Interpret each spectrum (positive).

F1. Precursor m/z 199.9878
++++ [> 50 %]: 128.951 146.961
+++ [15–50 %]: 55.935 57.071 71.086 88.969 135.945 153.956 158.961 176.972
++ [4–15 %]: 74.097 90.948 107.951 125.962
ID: Likely inorganic or metal-containing ion. RT 7.9 min.

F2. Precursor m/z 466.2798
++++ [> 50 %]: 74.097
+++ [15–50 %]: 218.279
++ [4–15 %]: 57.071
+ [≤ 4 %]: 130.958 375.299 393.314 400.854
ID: Small ions: 74.097 C4H12N+. Formula candidates: C25H40NO7+ 0.19. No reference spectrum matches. RT 7.9 min.

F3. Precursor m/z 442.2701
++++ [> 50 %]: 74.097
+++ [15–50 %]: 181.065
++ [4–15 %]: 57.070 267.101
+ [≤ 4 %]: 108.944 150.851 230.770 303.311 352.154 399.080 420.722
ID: Formula candidates: C25H36N3O4+ 0.69. If right, neutral C25H35N3O4, [M+H]+. Under C25H36N3O4+: assigned ions: 181.065 C13H9O+, 74.097 C4H12N+, 57.070 C4H9+. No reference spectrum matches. RT 7.9 min.

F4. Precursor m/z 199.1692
++++ [> 50 %]: 74.097 81.070 [C6H9+ loss of C6H14O2]
+++ [15–50 %]: 67.055 [C5H7+ loss of C7H16O2] 71.050 [C4H7O+ loss of C8H16O] 83.086 [C6H11+ loss of C6H12O2] 93.070 [C7H9+ loss of C5H14O2] 95.086 [C7H11+ loss of C5H12O2] 100.076 107.086 [C8H11+ loss of C4H12O2] 121.101 [C9H13+ loss of C3H10O2] 123.117 [C9H15+ loss of C3H8O2] 163.148 [C12H19+ loss of 2 H2O] 199.166
++ [4–15 %]: 69.071 [C5H9+ loss of C7H14O2]
ID: C12H23O2+; most likely C12H22O2 as [M+H]+. No structure assigned. RT 7.9 min.

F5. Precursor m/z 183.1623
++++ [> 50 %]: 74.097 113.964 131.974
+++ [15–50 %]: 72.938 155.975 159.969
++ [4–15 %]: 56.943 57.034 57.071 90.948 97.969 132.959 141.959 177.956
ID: Small ions: 74.097 C4H12N+. No formula scored well. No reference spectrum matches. RT 8.0 min.

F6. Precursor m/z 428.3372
++++ [> 50 %]: 74.097 [C4H12N+]
++ [4–15 %]: 57.071 [C4H9+] 76.007 114.889 153.926 218.876 218.902 303.338 328.821 366.956 412.080
ID: Tentative composition C24H46NO5+. A better scan would help confirm this. RT 8.0 min.

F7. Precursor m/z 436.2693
++++ [> 50 %]: 74.097 [C4H12N+]
+++ [15–50 %]: 217.774
++ [4–15 %]: 57.070 [C4H9+]
ID: Tentative composition C24H38NO6+. RT 8.1 min.

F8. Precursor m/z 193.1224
++++ [> 50 %]: 193.122 [precursor]
+++ [15–50 %]: 57.071 [C4H9+ loss of C8H8O2] 133.102 [C10H13+ loss of C2H4O2] 137.060 [C8H9O2+ loss of C4H8] 147.117 [C11H15+ loss of CH2O2] 175.148
++ [4–15 %]: 81.070 [C6H9+ loss of C6H8O2] 95.086 [C7H11+ loss of C5H6O2] 105.070 [C8H9+ loss of C4H8O2] 107.085 [C8H11+ loss of C4H6O2] 109.102 [C8H13+ loss of C4H4O2] 119.086 [C9H11+ loss of C3H6O2] 120.053 175.112 [C12H15O+ loss of H2O]
ID: C12H17O2+; most likely C12H16O2 as [M+H]+. No structure assigned. RT 8.1 min.

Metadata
Source given for the study: environmental samples
Instrument: Q Exactive
Study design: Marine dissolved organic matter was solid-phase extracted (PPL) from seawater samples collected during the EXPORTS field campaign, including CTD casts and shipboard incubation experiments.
Sample: material: seawater dissolved organic matter (PPL extract); setting: shipboard incubation experiment; method: LC-MS/MS positive mode, Q Exactive
Dataset: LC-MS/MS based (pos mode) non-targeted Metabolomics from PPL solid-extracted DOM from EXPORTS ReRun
Tags: dom, EXPORTS, Marine Metabolomics
